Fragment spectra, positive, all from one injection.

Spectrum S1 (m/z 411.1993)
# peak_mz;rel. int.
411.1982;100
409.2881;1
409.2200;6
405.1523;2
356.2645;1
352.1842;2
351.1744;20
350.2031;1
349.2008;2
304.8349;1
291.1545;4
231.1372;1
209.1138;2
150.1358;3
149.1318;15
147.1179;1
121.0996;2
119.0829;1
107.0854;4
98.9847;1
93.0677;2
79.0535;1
Ion formula probably C19H32NaO8+. A better scan would help confirm this. Eluted at 313 s.

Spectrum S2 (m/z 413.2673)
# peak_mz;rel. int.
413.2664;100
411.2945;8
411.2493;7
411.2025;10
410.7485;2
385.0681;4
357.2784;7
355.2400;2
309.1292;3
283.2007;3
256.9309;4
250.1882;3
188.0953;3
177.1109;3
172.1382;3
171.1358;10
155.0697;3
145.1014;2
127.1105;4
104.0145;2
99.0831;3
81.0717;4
Ion formula probably C24H38NaO4+. A better scan would help confirm this. Eluted at 304 s.

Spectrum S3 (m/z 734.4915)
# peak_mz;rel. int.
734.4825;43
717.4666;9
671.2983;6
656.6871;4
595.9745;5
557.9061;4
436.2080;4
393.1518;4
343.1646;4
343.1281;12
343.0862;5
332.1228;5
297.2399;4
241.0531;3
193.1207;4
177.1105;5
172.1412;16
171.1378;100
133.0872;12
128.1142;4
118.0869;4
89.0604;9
[M+NH4]+ of C34H68O15; best candidate, uncertain: CCCCCCCC(=O)OCCOCCOCCOCCOCCOCCOCCOCCOCCOCCOCCOCCOCCO. Class: Fatty Acyls. A better scan would help confirm this. Eluted at 303 s.
Structure candidates for C34H68O15 [M+NH4]+, most likely first: CCCCCCCC(=O)OCCOCCOCCOCCOCCOCCOCCOCCOCCOCCOCCOCCOCCO, p=69%; CCCCC(CC)C(=O)OCCOCCOCCOCCOCCOCCOCCOCCOCCOCCOCCOCCOCCO, p=3%; something else, p=28%
Annotated peaks: 734.4825 C34H72NO15+ precursor; 343.0862 C11H19O12+; 171.1378 C10H19O2+; 89.0604 C4H9O2+

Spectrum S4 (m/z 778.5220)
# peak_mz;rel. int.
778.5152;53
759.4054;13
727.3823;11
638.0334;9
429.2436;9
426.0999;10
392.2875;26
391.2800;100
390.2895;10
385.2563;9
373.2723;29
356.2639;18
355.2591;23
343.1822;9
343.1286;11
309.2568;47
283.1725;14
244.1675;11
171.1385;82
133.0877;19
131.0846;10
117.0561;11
Low-mass fragments fit 171.1385 C10H19O2+, 131.0846 C10H11+. Eluted at 304 s.

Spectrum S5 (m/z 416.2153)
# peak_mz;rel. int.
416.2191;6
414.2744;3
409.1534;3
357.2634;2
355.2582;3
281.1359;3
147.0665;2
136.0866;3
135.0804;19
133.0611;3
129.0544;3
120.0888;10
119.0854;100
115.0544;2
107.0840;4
Low-mass fragments fit 135.0804 C9H11O+, 119.0854 C9H11+. Eluted at 311 s.

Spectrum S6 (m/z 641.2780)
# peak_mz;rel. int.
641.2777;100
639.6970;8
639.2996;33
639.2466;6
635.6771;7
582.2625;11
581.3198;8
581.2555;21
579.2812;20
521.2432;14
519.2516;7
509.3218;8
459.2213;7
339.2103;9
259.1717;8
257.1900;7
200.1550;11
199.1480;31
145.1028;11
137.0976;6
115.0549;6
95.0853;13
Neutral losses: C2H4O2 to 581.2555. Low-mass fragments fit 115.0549 C9H7+, 95.0853 C7H11+. Eluted at 316 s.

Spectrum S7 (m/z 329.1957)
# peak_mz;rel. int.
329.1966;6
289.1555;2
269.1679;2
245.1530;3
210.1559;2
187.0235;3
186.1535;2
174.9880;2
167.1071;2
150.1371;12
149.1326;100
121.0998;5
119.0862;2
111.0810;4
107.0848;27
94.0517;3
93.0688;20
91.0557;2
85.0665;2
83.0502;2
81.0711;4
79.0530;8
Ion C17H29O6+, likely [M+H]+ of C17H28O6; structure open. Class: Carboxylic acids and derivatives. Eluted at 314 s.
Annotated peaks: 329.1966 C17H29O6+ precursor; 149.1326 C11H17+; 107.0848 C8H11+; 93.0688 C7H9+

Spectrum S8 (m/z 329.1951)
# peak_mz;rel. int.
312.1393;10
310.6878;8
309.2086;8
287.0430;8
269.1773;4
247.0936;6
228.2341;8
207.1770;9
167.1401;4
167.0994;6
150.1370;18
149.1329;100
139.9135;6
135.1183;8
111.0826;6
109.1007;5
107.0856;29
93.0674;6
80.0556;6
Ion C17H29O6+, likely [M+H]+ of C17H28O6; structure open. A better scan would help confirm this. Eluted at 313 s.
Annotated peaks: 149.1329 C11H17+; 109.1007 C8H13+; 107.0856 C8H11+

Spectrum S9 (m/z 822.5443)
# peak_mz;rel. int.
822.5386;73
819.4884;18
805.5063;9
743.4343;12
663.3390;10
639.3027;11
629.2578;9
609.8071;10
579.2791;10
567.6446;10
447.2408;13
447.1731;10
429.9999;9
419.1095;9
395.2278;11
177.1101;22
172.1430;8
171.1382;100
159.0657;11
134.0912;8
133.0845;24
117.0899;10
[M+NH4]+ of C38H76O17; best candidate, uncertain: CCCCCCCC(=O)OCCOCCOCCOCCOCCOCCOCCOCCOCCOCCOCCOCCOCCOCCOCCO. Class: Fatty Acyls. A better scan would help confirm this. Eluted at 304 s.
Structure candidates for C38H76O17 [M+NH4]+, most likely first: CCCCCCCC(=O)OCCOCCOCCOCCOCCOCCOCCOCCOCCOCCOCCOCCOCCOCCOCCO, p=66%; CCCCC(CC)C(=O)OCCOCCOCCOCCOCCOCCOCCOCCOCCOCCOCCOCCOCCOCCOCCO, p=3%; something else, p=31%
Annotated peaks: 822.5386 C38H80NO17+ precursor; 447.2408 C18H39O12+; 395.2278 C18H35O9+; 171.1382 C10H19O2+; 159.0657 C7H11O4+; 117.0899 C6H13O2+

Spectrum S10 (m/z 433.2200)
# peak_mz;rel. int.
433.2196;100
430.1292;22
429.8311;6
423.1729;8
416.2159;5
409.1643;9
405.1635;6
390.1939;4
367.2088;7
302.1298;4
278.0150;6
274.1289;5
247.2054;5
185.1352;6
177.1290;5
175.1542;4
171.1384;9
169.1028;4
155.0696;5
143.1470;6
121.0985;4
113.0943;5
Ion formula probably C22H34NaO7+. Eluted at 307 s.

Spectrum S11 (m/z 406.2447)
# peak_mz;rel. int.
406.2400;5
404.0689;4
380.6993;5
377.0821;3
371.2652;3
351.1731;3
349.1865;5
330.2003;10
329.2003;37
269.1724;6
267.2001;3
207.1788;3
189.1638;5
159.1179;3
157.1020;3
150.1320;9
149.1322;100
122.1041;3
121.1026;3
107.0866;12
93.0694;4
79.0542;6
Ion formula probably C19H36NO8+. A better scan would help confirm this. Eluted at 316 s.
Annotated peaks: 406.2400 C19H36NO8+ precursor; 349.1865 C16H29O8+ loss of C3H7N; 269.1724 C15H25O4+; 189.1638 C14H21+; 149.1322 C11H17+; 79.0542 C6H7+

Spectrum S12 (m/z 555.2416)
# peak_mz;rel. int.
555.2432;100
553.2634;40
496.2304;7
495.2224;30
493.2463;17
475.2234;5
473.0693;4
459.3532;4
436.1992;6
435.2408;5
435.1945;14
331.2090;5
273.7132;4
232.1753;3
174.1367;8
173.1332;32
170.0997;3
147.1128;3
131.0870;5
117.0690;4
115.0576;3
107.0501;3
Ion formula probably C25H40NaO12+. This ion alone may not settle the call. Eluted at 305 s.

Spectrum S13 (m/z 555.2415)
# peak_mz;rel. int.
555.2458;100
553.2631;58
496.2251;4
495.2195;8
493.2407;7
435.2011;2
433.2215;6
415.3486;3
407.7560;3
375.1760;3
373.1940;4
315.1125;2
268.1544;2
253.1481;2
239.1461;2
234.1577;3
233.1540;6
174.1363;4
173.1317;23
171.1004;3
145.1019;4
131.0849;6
Neutral losses: C2H4O2 to 495.2195. Low-mass fragments fit 173.1317 C13H17+, 145.1019 C11H13+, 131.0849 C10H11+. Eluted at 306 s.

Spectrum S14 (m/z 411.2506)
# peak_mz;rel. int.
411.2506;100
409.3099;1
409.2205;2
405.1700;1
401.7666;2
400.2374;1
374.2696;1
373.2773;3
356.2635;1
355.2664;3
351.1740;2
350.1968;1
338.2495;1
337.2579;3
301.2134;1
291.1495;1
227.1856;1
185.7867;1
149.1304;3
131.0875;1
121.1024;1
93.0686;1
Ion formula probably C24H36NaO4+. A better scan would help confirm this. Eluted at 309 s.

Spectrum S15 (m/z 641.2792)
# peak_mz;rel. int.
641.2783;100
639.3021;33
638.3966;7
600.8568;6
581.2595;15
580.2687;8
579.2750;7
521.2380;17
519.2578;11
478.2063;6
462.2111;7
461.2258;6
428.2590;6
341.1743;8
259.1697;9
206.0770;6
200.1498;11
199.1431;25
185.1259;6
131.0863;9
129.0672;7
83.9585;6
Neutral losses: C2H4O2 to 581.2595. Low-mass fragments fit 131.0863 C10H11+. Eluted at 316 s.

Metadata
Sample origin: Homo sapiens
Mass spectrometer: maXis
Study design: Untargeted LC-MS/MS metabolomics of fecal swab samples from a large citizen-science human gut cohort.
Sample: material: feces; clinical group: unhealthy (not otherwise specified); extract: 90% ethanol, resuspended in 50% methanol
Project: AmericanGut3K dataset
Tags: Fecal
